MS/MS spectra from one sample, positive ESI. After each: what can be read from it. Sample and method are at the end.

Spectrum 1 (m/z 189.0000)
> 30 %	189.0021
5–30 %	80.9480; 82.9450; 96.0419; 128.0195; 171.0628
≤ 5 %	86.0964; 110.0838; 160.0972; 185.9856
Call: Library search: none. Formula: undetermined. Eluted at 0.4 min.

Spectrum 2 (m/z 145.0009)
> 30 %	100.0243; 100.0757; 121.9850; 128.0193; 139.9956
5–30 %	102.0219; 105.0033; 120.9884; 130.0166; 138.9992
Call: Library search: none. Formula: undetermined. Eluted at 0.3 min.

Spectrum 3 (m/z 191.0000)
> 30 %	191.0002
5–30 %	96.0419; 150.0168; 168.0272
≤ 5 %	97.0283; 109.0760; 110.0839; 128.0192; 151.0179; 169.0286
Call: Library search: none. Formula: undetermined. Fragments with one fitting formula: 97.0283 C5H5O2+. Eluted at 0.4 min.

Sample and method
Source given for the study: environmental samples
MS platform: Q Exactive
Preparation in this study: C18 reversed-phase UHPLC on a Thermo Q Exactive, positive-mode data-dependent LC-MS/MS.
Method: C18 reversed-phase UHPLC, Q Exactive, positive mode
Title: EMP 500 Metabolomics
Repository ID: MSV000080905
